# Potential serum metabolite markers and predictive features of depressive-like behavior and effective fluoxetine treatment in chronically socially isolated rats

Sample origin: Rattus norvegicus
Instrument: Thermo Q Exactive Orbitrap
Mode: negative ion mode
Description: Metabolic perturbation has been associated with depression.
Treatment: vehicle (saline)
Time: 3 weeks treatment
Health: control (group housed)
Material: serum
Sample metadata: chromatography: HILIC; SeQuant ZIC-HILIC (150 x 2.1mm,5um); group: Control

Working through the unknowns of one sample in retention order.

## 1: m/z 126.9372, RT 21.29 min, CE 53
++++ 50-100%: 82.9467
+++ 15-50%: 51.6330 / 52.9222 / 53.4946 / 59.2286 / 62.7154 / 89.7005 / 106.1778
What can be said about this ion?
Likely inorganic or metal-containing ion. This scan alone may not settle the call. (p = 0.78)

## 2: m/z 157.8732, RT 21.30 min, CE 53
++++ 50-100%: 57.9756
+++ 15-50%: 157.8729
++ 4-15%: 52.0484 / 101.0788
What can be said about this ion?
Likely inorganic or metal-containing ion. This scan alone may not settle the call. (p = 0.78)

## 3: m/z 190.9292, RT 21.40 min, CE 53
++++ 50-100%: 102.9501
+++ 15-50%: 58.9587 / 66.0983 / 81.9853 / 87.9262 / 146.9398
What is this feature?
Likely inorganic or metal-containing ion. (p = 0.80)

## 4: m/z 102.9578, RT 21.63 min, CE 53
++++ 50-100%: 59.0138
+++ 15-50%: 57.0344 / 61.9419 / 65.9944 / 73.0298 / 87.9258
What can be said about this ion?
No confident match or formula. The spectrum may be mixed.

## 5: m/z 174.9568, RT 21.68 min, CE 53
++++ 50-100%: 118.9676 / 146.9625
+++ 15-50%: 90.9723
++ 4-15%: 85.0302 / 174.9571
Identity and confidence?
Reads as calcium adduct ion (CaC3H3O6-). (p = 0.89)

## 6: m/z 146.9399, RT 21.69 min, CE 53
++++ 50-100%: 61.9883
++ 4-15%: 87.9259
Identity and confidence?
Likely inorganic or metal-containing ion. This scan alone may not settle the call. (p = 0.78) The spectrum may be mixed.

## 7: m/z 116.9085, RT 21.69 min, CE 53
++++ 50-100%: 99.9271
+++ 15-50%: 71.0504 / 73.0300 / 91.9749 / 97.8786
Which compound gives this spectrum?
Likely inorganic or metal-containing ion. (p = 0.65) The spectrum may be mixed.

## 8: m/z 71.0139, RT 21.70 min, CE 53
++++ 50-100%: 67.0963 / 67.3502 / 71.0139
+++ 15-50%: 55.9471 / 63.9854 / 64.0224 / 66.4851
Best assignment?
The ion is C3H3O2-. Another ion of the same compound would help confirm this. Much of the strong signal is not assigned to this ion.

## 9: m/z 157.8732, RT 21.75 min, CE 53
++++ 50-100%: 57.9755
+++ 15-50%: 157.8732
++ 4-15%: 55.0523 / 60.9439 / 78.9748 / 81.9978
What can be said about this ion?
Likely inorganic or metal-containing ion. (p = 0.65)

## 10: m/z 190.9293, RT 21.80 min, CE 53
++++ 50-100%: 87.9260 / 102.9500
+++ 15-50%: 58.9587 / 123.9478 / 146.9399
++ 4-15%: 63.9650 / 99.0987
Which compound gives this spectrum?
Likely inorganic or metal-containing ion. (p = 0.80)

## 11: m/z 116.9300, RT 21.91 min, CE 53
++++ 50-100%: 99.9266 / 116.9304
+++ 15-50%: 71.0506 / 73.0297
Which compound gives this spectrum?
Likely inorganic or metal-containing ion. This scan alone may not settle the call. (p = 0.78) The spectrum may be mixed.

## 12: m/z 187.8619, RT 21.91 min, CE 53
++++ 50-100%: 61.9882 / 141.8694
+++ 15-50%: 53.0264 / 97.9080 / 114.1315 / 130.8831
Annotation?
Likely inorganic or metal-containing ion. (p = 0.65)

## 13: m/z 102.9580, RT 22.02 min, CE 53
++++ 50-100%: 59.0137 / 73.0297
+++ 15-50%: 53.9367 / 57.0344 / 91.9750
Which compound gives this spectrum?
No annotation. The spectrum may be mixed.

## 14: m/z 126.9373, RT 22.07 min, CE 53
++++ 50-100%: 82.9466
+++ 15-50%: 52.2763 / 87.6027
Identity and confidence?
Likely inorganic or metal-containing ion. This scan alone may not settle the call. (p = 0.78)

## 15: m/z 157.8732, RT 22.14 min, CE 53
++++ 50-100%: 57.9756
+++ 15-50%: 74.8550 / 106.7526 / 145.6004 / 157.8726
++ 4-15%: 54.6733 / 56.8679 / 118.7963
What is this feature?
Likely inorganic or metal-containing ion. This scan alone may not settle the call. (p = 0.78)

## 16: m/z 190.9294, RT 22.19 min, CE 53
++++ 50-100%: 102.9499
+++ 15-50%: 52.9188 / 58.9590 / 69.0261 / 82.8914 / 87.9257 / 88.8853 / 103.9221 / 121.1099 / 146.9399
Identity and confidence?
Likely inorganic or metal-containing ion. (p = 0.80)

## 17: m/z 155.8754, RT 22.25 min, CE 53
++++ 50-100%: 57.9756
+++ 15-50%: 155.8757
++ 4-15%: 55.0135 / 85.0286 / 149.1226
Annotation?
Likely inorganic or metal-containing ion. This scan alone may not settle the call. (p = 0.78)

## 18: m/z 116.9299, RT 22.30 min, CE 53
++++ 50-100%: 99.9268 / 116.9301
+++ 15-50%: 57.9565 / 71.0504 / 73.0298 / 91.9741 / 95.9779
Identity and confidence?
Likely inorganic or metal-containing ion. This scan alone may not settle the call. (p = 0.78) The spectrum may be mixed.

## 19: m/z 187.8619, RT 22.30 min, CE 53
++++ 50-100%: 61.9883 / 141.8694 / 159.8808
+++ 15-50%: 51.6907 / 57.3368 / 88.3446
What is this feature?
Likely inorganic or metal-containing ion. (p = 0.80)
